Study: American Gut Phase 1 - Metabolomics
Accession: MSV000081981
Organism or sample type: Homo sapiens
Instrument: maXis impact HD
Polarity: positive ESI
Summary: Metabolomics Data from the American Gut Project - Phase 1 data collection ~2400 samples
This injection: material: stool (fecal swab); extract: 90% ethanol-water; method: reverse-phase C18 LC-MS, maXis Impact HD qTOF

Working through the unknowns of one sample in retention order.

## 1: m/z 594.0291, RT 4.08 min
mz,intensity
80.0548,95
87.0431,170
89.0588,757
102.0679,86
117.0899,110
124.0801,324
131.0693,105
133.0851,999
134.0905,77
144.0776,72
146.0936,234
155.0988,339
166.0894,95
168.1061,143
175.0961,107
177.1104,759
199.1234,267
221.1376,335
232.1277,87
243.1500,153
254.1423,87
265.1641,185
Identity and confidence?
Fragments with one fitting formula: 89.0588 C4H9O2+, 87.0431 C4H7O2+. Possible markers: 89.0588 (polyethylene glycol unit). No formula scored well. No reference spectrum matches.

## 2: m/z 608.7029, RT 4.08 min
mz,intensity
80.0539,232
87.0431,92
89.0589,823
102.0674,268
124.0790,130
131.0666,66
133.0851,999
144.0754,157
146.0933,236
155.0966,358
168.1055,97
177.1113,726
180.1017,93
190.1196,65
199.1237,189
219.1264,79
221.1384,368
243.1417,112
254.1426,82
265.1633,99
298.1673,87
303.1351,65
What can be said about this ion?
Fragments with one fitting formula: 144.0754 C5H10N3O2+, 89.0589 C4H9O2+, 87.0431 C4H7O2+. Possible markers: 89.0589 (polyethylene glycol unit). No formula scored well. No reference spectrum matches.

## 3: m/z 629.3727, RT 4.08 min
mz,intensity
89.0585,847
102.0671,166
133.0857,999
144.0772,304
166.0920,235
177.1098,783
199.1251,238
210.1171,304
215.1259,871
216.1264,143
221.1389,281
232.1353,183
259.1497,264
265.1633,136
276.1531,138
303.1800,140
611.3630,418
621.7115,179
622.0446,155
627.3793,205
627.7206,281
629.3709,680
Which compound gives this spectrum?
Best ion formula, uncertain: C29H57O14+. This scan alone may not settle the call.

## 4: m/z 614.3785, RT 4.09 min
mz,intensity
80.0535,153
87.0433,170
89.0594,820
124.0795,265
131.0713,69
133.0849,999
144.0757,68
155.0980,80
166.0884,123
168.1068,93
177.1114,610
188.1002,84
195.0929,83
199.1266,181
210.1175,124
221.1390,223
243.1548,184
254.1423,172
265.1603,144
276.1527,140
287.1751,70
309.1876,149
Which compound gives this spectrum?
Fragments with one fitting formula: 144.0757 C5H10N3O2+, 89.0594 C4H9O2+, 87.0433 C4H7O2+. Possible markers: 89.0594 (polyethylene glycol unit). No formula scored well. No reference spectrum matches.

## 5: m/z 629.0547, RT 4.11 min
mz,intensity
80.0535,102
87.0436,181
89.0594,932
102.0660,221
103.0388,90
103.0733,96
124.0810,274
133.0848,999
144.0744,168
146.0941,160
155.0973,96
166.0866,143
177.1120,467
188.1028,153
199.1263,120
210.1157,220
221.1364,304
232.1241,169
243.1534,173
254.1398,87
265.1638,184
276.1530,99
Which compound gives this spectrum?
Fragments with one fitting formula: 103.0388 C4H7O3+, 89.0594 C4H9O2+, 87.0436 C4H7O2+. Possible markers: 89.0594 (polyethylene glycol unit). No formula scored well. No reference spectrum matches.

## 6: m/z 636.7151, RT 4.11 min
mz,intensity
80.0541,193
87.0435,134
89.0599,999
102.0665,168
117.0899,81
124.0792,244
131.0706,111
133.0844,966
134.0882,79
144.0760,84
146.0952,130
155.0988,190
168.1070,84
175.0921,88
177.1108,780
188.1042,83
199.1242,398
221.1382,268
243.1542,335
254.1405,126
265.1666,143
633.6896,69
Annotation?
Fragments with one fitting formula: 146.0952 C10H12N+, 89.0599 C4H9O2+, 87.0435 C4H7O2+. Possible markers: 89.0599 (polyethylene glycol unit). No formula scored well. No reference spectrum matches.

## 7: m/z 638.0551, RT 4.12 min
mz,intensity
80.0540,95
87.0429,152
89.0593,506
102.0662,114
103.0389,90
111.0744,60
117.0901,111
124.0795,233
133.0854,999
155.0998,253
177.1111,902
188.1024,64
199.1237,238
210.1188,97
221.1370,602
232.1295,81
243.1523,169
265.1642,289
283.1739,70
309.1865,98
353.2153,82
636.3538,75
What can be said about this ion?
Fragments with one fitting formula: 133.0854 C6H13O3+, 103.0389 C4H7O3+, 89.0593 C4H9O2+, 87.0429 C4H7O2+. Possible markers: 133.0854 (polyethylene glycol unit), 89.0593 (polyethylene glycol unit). No formula scored well. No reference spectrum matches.

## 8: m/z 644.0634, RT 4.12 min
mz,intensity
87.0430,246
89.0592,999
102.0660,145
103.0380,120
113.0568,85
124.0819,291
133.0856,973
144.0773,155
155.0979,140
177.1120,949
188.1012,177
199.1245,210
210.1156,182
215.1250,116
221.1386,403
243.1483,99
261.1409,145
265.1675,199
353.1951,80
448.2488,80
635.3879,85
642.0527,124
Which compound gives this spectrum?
Fragments with one fitting formula: 133.0856 C6H13O3+, 103.0380 C4H7O3+, 89.0592 C4H9O2+, 87.0430 C4H7O2+. Possible markers: 133.0856 (polyethylene glycol unit), 89.0592 (polyethylene glycol unit). No formula scored well. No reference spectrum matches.

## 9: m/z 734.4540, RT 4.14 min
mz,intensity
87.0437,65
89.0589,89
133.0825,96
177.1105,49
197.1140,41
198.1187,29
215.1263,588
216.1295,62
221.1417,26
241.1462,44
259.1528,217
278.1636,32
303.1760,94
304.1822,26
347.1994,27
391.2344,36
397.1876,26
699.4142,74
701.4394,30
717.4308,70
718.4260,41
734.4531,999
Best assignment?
Likely formula C33H64O16 ([M+NH4]+, ion C33H68NO16+).
Assigned peaks: 87.0437 = C4H7O2+ | 89.0589 = C4H9O2+ | 215.1263 = C11H19O4+ | 259.1528 = C13H23O5+ | 347.1994 = C24H27O2+ | 699.4142 = C33H63O15+ loss of H2O + NH3 | 734.4531 = precursor

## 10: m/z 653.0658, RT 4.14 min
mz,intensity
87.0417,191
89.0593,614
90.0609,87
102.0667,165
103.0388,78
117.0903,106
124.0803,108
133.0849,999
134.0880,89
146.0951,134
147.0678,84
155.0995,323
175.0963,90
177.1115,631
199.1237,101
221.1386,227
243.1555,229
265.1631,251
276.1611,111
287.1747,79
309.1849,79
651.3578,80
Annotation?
Fragments with one fitting formula: 146.0951 C10H12N+, 103.0388 C4H7O3+, 89.0593 C4H9O2+. Possible markers: 89.0593 (polyethylene glycol unit). No formula scored well. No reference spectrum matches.

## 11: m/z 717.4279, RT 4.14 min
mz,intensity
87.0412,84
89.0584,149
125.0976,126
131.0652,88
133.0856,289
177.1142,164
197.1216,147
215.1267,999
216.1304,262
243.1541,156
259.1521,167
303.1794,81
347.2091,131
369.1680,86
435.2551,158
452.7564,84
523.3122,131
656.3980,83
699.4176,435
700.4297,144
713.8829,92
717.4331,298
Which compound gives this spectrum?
Likely formula C33H64O16 ([M+H]+, ion C33H65O16+). This scan alone may not settle the call.
Assigned peaks: 89.0584 = C4H9O2+ | 133.0856 = C6H13O3+ | 215.1267 = C11H19O4+ | 259.1521 = C13H23O5+ | 303.1794 = C15H27O6+ | 369.1680 = C22H25O5+ | 435.2551 = C21H39O9+
Ranked candidates for C33H64O16 [M+H]+: 19% O=C(O)CCCCCCCC(=O)OCCOCCOCCOCCOCCOCCOCCOCCOCCOCCOCCOCCO (in silico) | 81% not listed

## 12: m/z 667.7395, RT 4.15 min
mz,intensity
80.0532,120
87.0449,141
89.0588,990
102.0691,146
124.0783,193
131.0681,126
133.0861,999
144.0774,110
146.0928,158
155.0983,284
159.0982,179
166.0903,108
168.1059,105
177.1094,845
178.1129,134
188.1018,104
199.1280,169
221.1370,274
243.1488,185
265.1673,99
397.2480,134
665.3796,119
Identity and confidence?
Fragments with one fitting formula: 133.0861 C6H13O3+, 89.0588 C4H9O2+. Possible markers: 133.0861 (polyethylene glycol unit), 89.0588 (polyethylene glycol unit). No formula scored well. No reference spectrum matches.

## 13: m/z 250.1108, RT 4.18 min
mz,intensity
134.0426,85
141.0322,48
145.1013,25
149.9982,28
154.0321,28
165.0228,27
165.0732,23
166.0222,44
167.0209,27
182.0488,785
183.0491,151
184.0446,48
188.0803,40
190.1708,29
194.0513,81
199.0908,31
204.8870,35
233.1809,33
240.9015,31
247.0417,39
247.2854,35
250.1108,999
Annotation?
Best ion formula, uncertain: C11H16N5S+. This scan alone may not settle the call.
Assigned peaks: 182.0488 = C6H8N5S+ loss of C5H8 | 250.1108 = precursor
Ranked candidates for C11H15N5S [M+H]+: 26% N-(3-methylbut-2-enyl)-2-methylsulfanyl-7H-purin-6-amine, CSc1nc(NCC=C(C)C)c2[nH]cnc2n1 | 74% not listed

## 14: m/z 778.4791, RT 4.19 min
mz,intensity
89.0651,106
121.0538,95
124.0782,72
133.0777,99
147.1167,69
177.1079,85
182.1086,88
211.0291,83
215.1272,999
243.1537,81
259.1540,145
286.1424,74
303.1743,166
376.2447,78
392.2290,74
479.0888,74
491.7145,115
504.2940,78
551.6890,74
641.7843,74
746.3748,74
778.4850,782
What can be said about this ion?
Fragments with one fitting formula: 147.1167 C11H15+. No formula scored well. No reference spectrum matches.

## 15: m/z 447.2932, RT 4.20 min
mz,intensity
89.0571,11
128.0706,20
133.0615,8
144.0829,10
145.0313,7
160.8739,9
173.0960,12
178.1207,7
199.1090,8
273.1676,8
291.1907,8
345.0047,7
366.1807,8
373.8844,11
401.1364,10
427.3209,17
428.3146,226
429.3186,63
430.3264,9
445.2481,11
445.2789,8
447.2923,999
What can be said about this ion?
Best ion formula, uncertain: C21H44NaO8+. Another ion of the same compound would help confirm this.
